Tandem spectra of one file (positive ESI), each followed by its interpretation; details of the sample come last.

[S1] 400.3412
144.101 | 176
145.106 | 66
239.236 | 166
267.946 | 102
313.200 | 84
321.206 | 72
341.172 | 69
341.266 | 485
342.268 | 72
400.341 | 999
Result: Composition C23H46NO4+; not identified further. Elutes at 9.1 min.

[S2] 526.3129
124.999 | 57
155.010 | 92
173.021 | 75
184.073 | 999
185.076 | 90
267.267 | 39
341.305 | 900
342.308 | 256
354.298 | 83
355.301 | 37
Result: Tentatively the lipid LPS 18:0 (C24H48NO9P, [M+H]+). Elutes at 9.2 min.
Peak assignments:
  124.999 = C2H6O4P+
  155.010 = C3H8O5P+
  173.021 = C3H10O6P+
  184.073 = C5H15NO4P+
  341.305 = C21H41O3+ (loss of C3H8NO6P)
  354.298 = C21H40NO3+ (loss of C3H9O6P)

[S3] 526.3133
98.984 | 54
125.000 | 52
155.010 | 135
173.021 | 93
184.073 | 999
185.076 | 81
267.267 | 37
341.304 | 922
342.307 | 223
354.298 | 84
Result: Tentatively the lipid LPS 18:0 (C24H48NO9P, [M+H]+). Elutes at 9.3 min.
Peak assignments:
  98.984 = H4O4P+
  125.000 = C2H6O4P+
  155.010 = C3H8O5P+
  173.021 = C3H10O6P+
  184.073 = C5H15NO4P+
  341.304 = C21H41O3+ (loss of C3H8NO6P)
  354.298 = C21H40NO3+ (loss of C3H9O6P)

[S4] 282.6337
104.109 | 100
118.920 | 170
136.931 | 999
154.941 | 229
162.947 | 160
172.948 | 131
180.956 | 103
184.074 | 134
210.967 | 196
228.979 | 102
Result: Likely inorganic or metal-containing ion. Elutes at 9.3 min.

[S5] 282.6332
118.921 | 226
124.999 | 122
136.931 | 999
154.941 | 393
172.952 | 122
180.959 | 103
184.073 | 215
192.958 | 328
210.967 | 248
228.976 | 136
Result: Likely inorganic or metal-containing ion. Elutes at 9.3 min.

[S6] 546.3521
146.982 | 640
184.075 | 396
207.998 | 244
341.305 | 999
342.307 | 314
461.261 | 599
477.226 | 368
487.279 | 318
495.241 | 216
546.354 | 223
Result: Tentatively the lipid LPC 18:0 (C26H54NO7P, [M+Na]+). Elutes at 9.3 min.
Peak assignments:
  146.982 = C2H5NaO4P+
  341.305 = C21H41O3+
  461.261 = C21H43NaO7P+ (loss of C5H11N)
  487.279 = C23H45NaO7P+ (loss of C3H9N)
  546.354 = C26H54NNaO7P+ precursor

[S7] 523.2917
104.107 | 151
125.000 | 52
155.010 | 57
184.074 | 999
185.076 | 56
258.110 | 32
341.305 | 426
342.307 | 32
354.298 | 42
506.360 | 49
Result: Small ions: 104.107 C5H14NO+. Tentative formulas, best first: C27H44N2O6P+ (score 0.45, explains 87%). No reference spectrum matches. Elutes at 9.4 min.

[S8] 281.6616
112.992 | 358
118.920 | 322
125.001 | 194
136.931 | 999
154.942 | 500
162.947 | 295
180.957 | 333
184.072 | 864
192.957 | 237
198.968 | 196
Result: Likely inorganic or metal-containing ion. Elutes at 9.4 min.

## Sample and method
Source: Mus musculus
Acquired on: maXis
Preparation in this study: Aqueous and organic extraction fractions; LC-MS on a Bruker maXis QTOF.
Sample: extract: aqueous
Title: Mouse dataset
Keywords: Mouse
Repository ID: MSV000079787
